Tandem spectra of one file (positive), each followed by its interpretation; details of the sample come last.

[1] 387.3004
(348.2166 999)
(329.2108 130)
(288.2328 176) = C19H30NO+ (loss of C5H9NO)
(270.2294 147)
(269.2261 605) = C20H29+ (loss of C4H10N2O2)
(269.1901 181) = C19H25O+ (loss of C5H14N2O)
(229.1951 413) = C17H25+ (loss of C7H14N2O2)
(159.1168 136)
(147.1168 286)
(133.1012 175)
(121.1014 149)
(109.1014 213) = C8H13+
(107.0858 164) = C8H11+
(95.0859 166) = C7H11+
(81.0704 155) = C6H9+
(74.0970 826) = C4H12N+
(60.0451 215) = C2H6NO+
(58.0658 215) = C3H8N+
What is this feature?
Ion formula C24H39N2O2+; adduct and structure open. Another ion of the same compound would help confirm this. tR 6.9 min.

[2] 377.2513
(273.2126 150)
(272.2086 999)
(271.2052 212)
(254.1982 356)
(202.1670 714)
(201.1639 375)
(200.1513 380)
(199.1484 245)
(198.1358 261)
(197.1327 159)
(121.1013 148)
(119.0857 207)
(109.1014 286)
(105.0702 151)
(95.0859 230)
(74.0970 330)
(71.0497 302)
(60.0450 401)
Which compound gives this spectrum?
Ion formula C22H34NO4+; adduct and structure open. The selected precursor is its M+1 isotope peak. tR 6.9 min.

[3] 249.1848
(236.1556 398)
(209.1324 999)
(195.1167 819)
(187.1479 385) = C14H19+ (loss of C2H6O2)
(181.1011 300)
(173.1324 713)
(171.1166 290)
(157.1011 262)
(145.1012 306)
(133.1012 279)
(131.0856 270)
(121.1012 278)
(119.0856 372) = C9H11+ (loss of C7H14O2)
(107.0858 358) = C8H11+ (loss of C8H14O2)
(97.0651 355) = C6H9O+ (loss of C10H16O)
(95.0859 450) = C7H11+ (loss of C9H14O2)
(81.0704 392) = C6H9+ (loss of C10H16O2)
(55.0185 416) = C3H3O+ (loss of C13H22O)
Best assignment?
Ion formula C16H25O2+; adduct and structure open. tR 6.9 min.

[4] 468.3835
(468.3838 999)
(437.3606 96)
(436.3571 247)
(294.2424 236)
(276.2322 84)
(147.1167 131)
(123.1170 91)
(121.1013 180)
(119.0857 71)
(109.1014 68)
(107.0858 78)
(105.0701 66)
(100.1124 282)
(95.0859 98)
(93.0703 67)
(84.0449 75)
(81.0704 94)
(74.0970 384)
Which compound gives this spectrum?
Precursor loses CH4O to 436.3571. Small ions: 119.0857 C9H11+, 109.1014 C8H13+, 107.0858 C8H11+, 105.0701 C8H9+, 100.1124 C6H14N+, 95.0859 C7H11+, 93.0703 C7H9+, 84.0449 C4H6NO+. Possible markers: 84.0449 (glutamate or glutamine fragment). tR 6.9 min.

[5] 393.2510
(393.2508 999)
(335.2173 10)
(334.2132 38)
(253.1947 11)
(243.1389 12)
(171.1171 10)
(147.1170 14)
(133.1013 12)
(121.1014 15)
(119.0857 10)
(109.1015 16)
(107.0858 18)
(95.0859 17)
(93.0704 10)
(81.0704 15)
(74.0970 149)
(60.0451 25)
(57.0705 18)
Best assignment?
Small ions: 119.0857 C9H11+, 109.1015 C8H13+, 107.0858 C8H11+, 95.0859 C7H11+, 93.0704 C7H9+, 81.0704 C6H9+. tR 7.0 min.

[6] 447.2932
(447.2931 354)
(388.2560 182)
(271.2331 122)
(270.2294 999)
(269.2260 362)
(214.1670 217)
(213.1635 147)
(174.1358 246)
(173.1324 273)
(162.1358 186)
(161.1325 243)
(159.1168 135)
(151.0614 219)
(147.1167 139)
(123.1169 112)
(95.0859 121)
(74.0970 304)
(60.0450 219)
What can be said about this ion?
Ion formula C26H40NO5+; adduct and structure open. The selected precursor is its M+1 isotope peak. tR 7.0 min.

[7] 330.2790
(330.2791 999) = C22H36NO+ (precursor)
(287.2000 298)
(285.1846 152)
(271.2055 171) = C19H27O+ (loss of C3H9N)
(211.1479 147)
(167.1065 529)
(149.0960 536) = C10H13O+ (loss of C12H23N)
(147.1167 240)
(147.0804 290) = C10H11O+ (loss of C12H25N)
(135.1168 163)
(133.1012 207)
(121.1013 263)
(119.0856 188) = C9H11+
(109.1014 332) = C8H13+
(107.0858 643) = C8H11+
(95.0859 383) = C7H11+
(81.0704 227) = C6H9+
(60.0450 189) = C2H6NO+
Which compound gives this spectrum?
Best ion formula, uncertain: C22H36NO+. tR 7.1 min.
Chance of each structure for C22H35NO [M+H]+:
- CC(C=CC1=C(C)CCCC1(C)C)=CCCC(C)=CC=NCCO 0.05
- CC12CCC(O)CC1=CCC1C2CCC2(C)C(CC3CN3)CCC12 0.05
- CC(C=CC1=C(C)CCCC1(C)C)=CC=CC(C)CC=NCCO 0.03
- none of these 0.87

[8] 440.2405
(381.2036 435) = C22H30NaO4+ (loss of C2H5NO)
(267.2101 257) = C20H27+ (loss of C4H8NNaO5)
(225.1636 308) = C17H21+
(199.1482 185) = C15H19+
(185.1324 577)
(183.1167 257) = C14H15+
(173.1324 782)
(171.1168 167)
(169.1012 203) = C13H13+
(159.1167 495)
(155.0854 157) = C12H11+
(143.0855 184) = C11H11+
(131.0856 202)
(109.1015 178) = C8H13+
(95.0859 298) = C7H11+
(81.0704 167) = C6H9+
(74.0970 999) = C4H12N+
(60.0451 243) = C2H6NO+
What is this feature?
Best ion formula, uncertain: C24H35NNaO5+. Another ion of the same compound would help confirm this. tR 7.1 min.

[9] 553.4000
(553.3999 563) = C34H53N2O4+ (precursor)
(494.3626 160) = C32H48NO3+ (loss of C2H5NO)
(255.2101 160) = C19H27+
(176.1431 184) = C12H18N+
(173.1325 382)
(159.1169 270)
(147.1168 251)
(135.1169 411)
(133.1013 999)
(121.1014 202)
(109.1014 248) = C8H13+
(107.0857 161) = C8H11+
(95.0860 181) = C7H11+
(93.0702 154) = C7H9+
(81.0704 175) = C6H9+
(74.0970 523) = C4H12N+
(70.0657 222) = C4H8N+
(60.0451 919) = C2H6NO+
Annotation?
Best ion formula, uncertain: C34H53N2O4+. Another ion of the same compound would help confirm this. tR 7.1 min.

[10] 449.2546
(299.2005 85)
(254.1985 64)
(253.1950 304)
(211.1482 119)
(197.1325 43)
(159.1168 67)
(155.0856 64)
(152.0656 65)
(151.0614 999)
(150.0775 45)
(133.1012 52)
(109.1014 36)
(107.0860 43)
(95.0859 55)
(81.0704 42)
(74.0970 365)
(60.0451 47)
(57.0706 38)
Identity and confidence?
Small ions: 155.0856 C12H11+, 151.0614 C6H7N4O+, 95.0859 C7H11+. tR 7.1 min.

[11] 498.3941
(498.3962 999) = C32H52NO3+ (precursor)
(421.3480 165) = C30H45O+ (loss of C2H7NO2)
(173.1324 144)
(161.1325 226)
(159.1169 160)
(147.1167 206)
(145.1011 172)
(135.1167 229)
(133.1011 223)
(121.1013 252)
(119.0856 183) = C9H11+
(109.1014 268) = C8H13+
(107.0858 251) = C8H11+
(95.0859 264) = C7H11+
(93.0704 175) = C7H9+
(81.0704 215) = C6H9+
(74.0970 382) = C4H12N+
(60.0450 301) = C2H6NO+
Which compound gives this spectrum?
Best ion formula, uncertain: C32H52NO3+. Class: Prenol lipids. tR 7.1 min.

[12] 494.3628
(494.3626 999) = C32H48NO3+ (precursor)
(424.2843 45) = C27H38NO3+ (loss of C5H10)
(161.1325 50)
(147.1166 28)
(135.1169 33)
(133.1011 46)
(121.1014 58)
(119.0857 35) = C9H11+
(109.1015 38) = C8H13+
(108.0811 50) = C7H10N+
(107.0859 39) = C8H11+
(95.0860 33) = C7H11+
(93.0703 32) = C7H9+
(81.0704 30) = C6H9+
(74.0970 127) = C4H12N+
(70.0657 37) = C4H8N+
(60.0450 31) = C2H6NO+
(54.9277 38)
Which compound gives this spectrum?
Best ion formula, uncertain: C32H48NO3+. Another ion of the same compound would help confirm this. tR 7.1 min.

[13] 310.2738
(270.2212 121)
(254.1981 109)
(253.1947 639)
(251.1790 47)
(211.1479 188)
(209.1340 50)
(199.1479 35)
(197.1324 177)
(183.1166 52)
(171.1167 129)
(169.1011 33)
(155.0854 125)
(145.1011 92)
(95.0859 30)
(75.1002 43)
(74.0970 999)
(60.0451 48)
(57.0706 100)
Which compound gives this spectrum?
Ion formula C19H36NO2+; adduct and structure open. Some main peaks are unassigned, so the spectrum may be mixed. tR 7.1 min.

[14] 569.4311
(510.3939 195) = C33H52NO3+ (loss of C2H5NO)
(451.3564 191) = C31H47O2+ (loss of C4H10N2O2)
(420.3336 360)
(419.3301 999) = C30H43O+ (loss of C5H14N2O3)
(297.2209 216) = C21H29O+
(213.1635 161) = C16H21+
(185.1324 159)
(161.1323 276)
(159.1167 136)
(145.1012 136)
(135.1167 190)
(133.1011 145)
(123.1169 129)
(121.1013 173)
(119.0857 140) = C9H11+
(109.1014 193) = C8H13+
(107.0857 140) = C8H11+
(95.0859 195) = C7H11+
Annotation?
Best ion formula, uncertain: C35H57N2O4+. Another ion of the same compound would help confirm this. tR 7.2 min.

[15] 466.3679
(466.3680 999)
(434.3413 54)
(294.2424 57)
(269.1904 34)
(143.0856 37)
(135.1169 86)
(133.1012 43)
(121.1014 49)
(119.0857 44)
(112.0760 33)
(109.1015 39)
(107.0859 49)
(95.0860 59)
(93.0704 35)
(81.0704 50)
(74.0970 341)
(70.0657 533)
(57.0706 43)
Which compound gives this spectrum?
Precursor loses CH4O to 434.3413. Small ions: 143.0856 C11H11+, 119.0857 C9H11+, 112.0760 C6H10NO+, 109.1015 C8H13+, 107.0859 C8H11+, 95.0860 C7H11+, 93.0704 C7H9+. tR 7.2 min.

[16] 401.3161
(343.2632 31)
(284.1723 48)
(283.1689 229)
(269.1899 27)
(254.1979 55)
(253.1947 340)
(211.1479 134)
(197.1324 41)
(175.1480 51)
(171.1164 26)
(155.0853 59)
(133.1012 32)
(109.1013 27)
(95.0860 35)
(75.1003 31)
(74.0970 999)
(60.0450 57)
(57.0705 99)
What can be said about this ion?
Formula candidates: C25H41N2O2+ 0.64. The first would be C25H40N2O2 as [M+H]+. Under C25H41N2O2+: assigned ions: 253.1947 C19H25+, 211.1479 C16H19+, 197.1324 C15H17+, 175.1480 C13H19+, 155.0853 C12H11+, 74.0970 C4H12N+, 60.0450 C2H6NO+, 57.0705 C4H9+. tR 7.2 min.

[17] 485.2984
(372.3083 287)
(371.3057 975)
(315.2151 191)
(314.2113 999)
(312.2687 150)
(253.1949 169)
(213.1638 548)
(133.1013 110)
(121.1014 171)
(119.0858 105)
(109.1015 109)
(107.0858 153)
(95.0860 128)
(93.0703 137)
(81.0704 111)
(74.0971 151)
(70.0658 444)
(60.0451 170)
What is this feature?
Small ions: 119.0858 C9H11+, 109.1015 C8H13+, 107.0858 C8H11+, 95.0860 C7H11+, 93.0703 C7H9+, 81.0704 C6H9+. tR 7.2 min.

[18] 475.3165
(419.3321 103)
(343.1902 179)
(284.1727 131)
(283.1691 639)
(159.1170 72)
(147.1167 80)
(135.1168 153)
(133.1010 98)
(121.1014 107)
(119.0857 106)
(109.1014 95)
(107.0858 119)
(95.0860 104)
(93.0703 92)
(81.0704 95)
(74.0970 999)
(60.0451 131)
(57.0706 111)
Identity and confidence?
Small ions: 119.0857 C9H11+, 109.1014 C8H13+, 107.0858 C8H11+, 95.0860 C7H11+, 93.0703 C7H9+, 81.0704 C6H9+. tR 7.2 min.

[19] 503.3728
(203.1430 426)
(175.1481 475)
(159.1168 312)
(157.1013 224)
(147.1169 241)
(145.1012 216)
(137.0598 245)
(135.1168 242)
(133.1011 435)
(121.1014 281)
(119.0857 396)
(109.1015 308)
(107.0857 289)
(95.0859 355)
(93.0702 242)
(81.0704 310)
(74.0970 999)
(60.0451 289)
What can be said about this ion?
Small ions: 137.0598 C8H9O2+, 119.0857 C9H11+, 109.1015 C8H13+, 107.0857 C8H11+, 95.0859 C7H11+, 93.0702 C7H9+. tR 7.3 min.

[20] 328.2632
(328.2635 434) = C22H34NO+ (precursor)
(303.1952 346)
(285.1847 999)
(269.2263 349) = C20H29+ (loss of C2H5NO)
(267.1740 781)
(211.1480 322) = C16H19+ (loss of C6H15NO)
(203.1066 728)
(173.1324 440)
(163.0753 508)
(159.1167 322)
(147.0804 837) = C10H11O+ (loss of C12H23N)
(135.0804 396) = C9H11O+ (loss of C13H23N)
(133.1012 299)
(131.0856 323)
(109.1014 346) = C8H13+
(107.0858 381) = C8H11+
(95.0859 312) = C7H11+
(81.0704 406) = C6H9+
Best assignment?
Ion formula C22H34NO+; adduct and structure open. Another ion of the same compound would help confirm this. tR 7.3 min.

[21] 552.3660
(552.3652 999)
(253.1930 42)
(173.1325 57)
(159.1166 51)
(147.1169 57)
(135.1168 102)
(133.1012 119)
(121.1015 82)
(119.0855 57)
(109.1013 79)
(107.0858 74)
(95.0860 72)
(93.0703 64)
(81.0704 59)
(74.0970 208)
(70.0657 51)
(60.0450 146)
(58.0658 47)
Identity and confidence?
Small ions: 119.0855 C9H11+, 109.1013 C8H13+, 107.0858 C8H11+, 95.0860 C7H11+, 93.0703 C7H9+, 81.0704 C6H9+, 74.0970 C4H12N+. tR 7.3 min.

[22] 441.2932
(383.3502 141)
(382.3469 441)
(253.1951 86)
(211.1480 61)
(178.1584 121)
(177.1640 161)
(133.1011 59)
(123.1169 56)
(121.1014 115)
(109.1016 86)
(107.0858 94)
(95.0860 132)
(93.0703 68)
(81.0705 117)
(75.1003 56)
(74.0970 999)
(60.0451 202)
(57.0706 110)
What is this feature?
Small ions: 109.1016 C8H13+, 107.0858 C8H11+, 95.0860 C7H11+, 93.0703 C7H9+. tR 7.4 min.

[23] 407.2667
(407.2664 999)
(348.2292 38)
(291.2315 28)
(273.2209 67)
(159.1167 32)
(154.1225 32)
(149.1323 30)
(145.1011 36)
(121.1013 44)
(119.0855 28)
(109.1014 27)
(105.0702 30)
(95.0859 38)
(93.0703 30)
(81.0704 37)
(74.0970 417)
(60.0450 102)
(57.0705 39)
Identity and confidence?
Small ions: 154.1225 C9H16NO+, 119.0855 C9H11+, 109.1014 C8H13+, 105.0702 C8H9+, 95.0859 C7H11+, 93.0703 C7H9+, 81.0704 C6H9+, 74.0970 C4H12N+. tR 7.4 min.

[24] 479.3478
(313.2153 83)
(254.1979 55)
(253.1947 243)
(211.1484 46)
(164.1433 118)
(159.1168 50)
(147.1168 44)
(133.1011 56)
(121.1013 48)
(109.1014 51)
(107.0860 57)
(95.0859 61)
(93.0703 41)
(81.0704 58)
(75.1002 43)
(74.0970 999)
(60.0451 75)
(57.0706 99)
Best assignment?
Small ions: 164.1433 C11H18N+, 109.1014 C8H13+, 107.0860 C8H11+, 95.0859 C7H11+, 81.0704 C6H9+. tR 7.4 min.

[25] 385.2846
(269.2263 196) = C20H29+ (loss of C4H8N2O2)
(269.1902 139) = C19H25O+ (loss of C5H12N2O)
(268.2138 106)
(267.2104 400) = C20H27+ (loss of C4H10N2O2)
(211.1478 74) = C16H19+ (loss of C8H18N2O2)
(171.1168 171)
(161.1325 96)
(159.1170 81)
(147.1167 92)
(133.1011 94)
(121.1012 73)
(119.0858 72) = C9H11+
(109.1014 86) = C8H13+
(95.0860 114) = C7H11+
(81.0704 109) = C6H9+
(74.0970 999) = C4H12N+
(60.0451 153) = C2H6NO+
(57.0706 126) = C4H9+
Best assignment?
Best ion formula, uncertain: C24H37N2O2+. Another ion of the same compound would help confirm this. tR 7.5 min.

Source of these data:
Source given for the study: environmental samples
Mass spectrometer: Q Exactive HF
Preparation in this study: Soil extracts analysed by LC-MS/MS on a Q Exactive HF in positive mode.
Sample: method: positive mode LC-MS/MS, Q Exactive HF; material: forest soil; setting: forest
Dataset: Tuebingen Forest Soil Meta-Metabolome
